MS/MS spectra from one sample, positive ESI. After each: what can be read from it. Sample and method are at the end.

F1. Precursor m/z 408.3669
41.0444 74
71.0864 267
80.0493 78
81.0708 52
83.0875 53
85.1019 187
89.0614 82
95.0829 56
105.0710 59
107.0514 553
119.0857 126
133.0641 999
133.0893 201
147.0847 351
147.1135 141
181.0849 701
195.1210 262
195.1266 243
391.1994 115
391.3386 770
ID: Mass differences fit NH3 to 391.3386. Small ions: 105.0710 C8H9+, 89.0614 C4H9O2+, 85.1019 C6H13+, 81.0708 C6H9+, 71.0864 C5H11+. No confident formula. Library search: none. tR 8.2 min.

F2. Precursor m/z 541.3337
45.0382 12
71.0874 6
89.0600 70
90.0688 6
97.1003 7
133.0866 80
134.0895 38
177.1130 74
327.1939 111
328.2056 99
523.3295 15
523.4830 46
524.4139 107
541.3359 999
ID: Small ions: 97.1003 C7H13+, 89.0600 C4H9O2+. Commonly read as 89.0600 (polyethylene glycol unit), though other structures fit. No confident formula. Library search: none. tR 8.6 min.

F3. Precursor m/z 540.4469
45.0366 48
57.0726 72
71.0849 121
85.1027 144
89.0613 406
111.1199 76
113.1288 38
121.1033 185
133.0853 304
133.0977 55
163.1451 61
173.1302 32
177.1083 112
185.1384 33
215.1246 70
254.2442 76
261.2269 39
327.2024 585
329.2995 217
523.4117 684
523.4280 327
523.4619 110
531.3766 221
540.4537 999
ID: Tentative composition C28H62NO8+. tR 8.1 min.

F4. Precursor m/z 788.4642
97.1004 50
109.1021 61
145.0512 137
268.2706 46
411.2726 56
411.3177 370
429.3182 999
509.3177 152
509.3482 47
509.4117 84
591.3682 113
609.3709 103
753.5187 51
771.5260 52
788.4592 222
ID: Small ions: 109.1021 C8H13+, 97.1004 C7H13+. No confident formula. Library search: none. tR 8.5 min.

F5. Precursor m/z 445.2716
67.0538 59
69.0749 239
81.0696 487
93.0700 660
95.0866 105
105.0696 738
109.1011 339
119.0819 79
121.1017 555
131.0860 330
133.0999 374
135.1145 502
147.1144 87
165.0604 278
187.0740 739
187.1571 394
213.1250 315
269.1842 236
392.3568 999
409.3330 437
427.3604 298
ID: Ion formula C25H37N2O5+; adduct and structure open. Another ion of the same compound would help confirm this. Confidence 0.92. tR 8.6 min.
Peak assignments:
- 269.1842 = C14H25N2O3+
- 213.1250 = C10H17N2O3+
- 187.0740 = C12H11O2+
- 147.1144 = C6H15N2O2+
- 135.1145 = C5H15N2O2+
- 133.0999 = C10H13+
- 131.0860 = C10H11+
- 121.1017 = C9H13+
- 119.0819 = C4H11N2O2+
- 109.1011 = C8H13+
- 105.0696 = C8H9+
- 95.0866 = C7H11+
- 93.0700 = C7H9+
- 81.0696 = C6H9+
- 67.0538 = C5H7+

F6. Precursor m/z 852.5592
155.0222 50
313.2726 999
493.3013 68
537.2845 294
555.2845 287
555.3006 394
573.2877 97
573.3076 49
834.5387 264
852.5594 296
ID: Tentative composition C43H83NO13P+. Confidence 0.74. tR 8.4 min.
Peak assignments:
- 852.5594 = precursor
- 573.3076 = C25H50O12P+
- 537.2845 = C25H46O10P+
- 493.3013 = C24H45O10+
- 313.2726 = C19H37O3+

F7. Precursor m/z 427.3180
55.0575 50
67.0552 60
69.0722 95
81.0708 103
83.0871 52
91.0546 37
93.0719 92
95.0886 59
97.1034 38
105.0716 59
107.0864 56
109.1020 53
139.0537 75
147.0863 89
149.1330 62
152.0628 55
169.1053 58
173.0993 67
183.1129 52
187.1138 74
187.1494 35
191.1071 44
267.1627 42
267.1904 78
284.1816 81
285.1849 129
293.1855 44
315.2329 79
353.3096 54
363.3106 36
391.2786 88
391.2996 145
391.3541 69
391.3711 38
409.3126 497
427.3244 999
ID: Tentative composition C28H43O3+. A better scan would help confirm this. Confidence 0.75. tR 8.5 min.
Peak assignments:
- 427.3244 = precursor
- 409.3126 = C28H41O2+ (loss of H2O)
- 391.2996 = C28H39O+ (loss of 2 H2O)
- 315.2329 = C21H31O2+
- 285.1849 = C19H25O2+
- 191.1071 = C12H15O2+
- 187.1494 = C14H19+
- 187.1138 = C13H15O+
- 149.1330 = C11H17+
- 139.0537 = C11H7+
- 109.1020 = C8H13+
- 107.0864 = C8H11+
- 105.0716 = C8H9+
- 91.0546 = C7H7+
- 83.0871 = C6H11+
- 81.0708 = C6H9+
- 67.0552 = C5H7+

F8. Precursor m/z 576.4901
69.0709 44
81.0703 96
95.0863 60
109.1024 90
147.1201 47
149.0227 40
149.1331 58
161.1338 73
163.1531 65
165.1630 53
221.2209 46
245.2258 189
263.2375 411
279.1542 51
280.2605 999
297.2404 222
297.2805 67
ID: Small ions: 149.1331 C11H17+, 109.1024 C8H13+, 95.0863 C7H11+, 81.0703 C6H9+. No confident formula. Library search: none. tR 8.3 min.

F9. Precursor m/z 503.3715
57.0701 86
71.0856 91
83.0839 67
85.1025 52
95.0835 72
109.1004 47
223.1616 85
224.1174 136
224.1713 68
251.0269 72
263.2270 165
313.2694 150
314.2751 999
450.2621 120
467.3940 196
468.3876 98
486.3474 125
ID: Mass differences fit NH3 to 486.3474, HCl to 467.3940. Small ions: 85.1025 C6H13+, 71.0856 C5H11+, 57.0701 C4H9+. No confident formula. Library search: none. tR 8.5 min.

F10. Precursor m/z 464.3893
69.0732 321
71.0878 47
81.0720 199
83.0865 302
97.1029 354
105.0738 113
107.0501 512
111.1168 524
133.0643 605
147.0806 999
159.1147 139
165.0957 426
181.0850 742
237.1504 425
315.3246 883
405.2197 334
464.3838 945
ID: Small ions: 111.1168 C8H15+, 97.1029 C7H13+, 83.0865 C6H11+. No confident formula. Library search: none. tR 8.2 min.

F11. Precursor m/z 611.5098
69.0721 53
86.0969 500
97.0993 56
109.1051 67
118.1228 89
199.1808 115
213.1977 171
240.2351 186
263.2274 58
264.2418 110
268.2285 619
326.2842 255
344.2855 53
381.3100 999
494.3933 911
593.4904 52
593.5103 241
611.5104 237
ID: Small ions: 118.1228 C6H16NO+, 86.0969 C5H12N+. Commonly read as 86.0969 (leucine or isoleucine immonium), though other structures fit. No confident formula. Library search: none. tR 8.3 min.

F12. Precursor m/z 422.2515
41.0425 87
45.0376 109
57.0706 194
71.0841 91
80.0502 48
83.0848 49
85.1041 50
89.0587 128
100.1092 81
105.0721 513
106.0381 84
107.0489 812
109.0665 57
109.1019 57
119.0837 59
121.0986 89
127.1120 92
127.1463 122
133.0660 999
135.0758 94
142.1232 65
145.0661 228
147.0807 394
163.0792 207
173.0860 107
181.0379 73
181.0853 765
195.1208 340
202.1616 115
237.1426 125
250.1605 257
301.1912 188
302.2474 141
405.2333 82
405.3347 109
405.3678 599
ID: Small ions: 109.1019 C8H13+, 109.0665 C7H9O+, 89.0587 C4H9O2+, 71.0841 C5H11+, 57.0706 C4H9+. No confident formula. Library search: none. tR 8.5 min.

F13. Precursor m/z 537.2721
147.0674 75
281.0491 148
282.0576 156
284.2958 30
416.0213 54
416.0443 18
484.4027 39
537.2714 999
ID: Ranked ion formulas (unconfirmed): C32H38N2NaO4+, score 0.46. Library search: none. tR 8.2 min.

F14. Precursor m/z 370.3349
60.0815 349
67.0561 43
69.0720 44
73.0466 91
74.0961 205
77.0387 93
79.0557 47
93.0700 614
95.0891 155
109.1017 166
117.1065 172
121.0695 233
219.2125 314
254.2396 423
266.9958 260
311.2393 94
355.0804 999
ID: Small ions: 109.1017 C8H13+, 93.0700 C7H9+, 77.0387 C6H5+, 74.0961 C4H12N+, 60.0815 C3H10N+. No confident formula. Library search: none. tR 8.2 min.

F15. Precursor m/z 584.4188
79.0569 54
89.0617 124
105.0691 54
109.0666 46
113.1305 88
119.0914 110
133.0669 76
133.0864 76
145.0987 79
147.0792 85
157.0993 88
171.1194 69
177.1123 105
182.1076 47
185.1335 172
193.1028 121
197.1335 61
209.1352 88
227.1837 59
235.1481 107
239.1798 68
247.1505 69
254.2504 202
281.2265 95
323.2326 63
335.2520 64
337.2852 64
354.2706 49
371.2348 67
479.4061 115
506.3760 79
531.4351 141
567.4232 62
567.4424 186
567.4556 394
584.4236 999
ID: Mass differences fit C6H6 to 506.3760. Small ions: 109.0666 C7H9O+. No confident formula. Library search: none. tR 8.2 min.

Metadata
Source given for the study: unidentified soil organisms
Acquired on: TripleTOF 5600
Material: soil
Method: positive mode, TripleTOF 5600
Project: Nitrogen deposition soil samples
Keywords: untargeted soil metabolomics
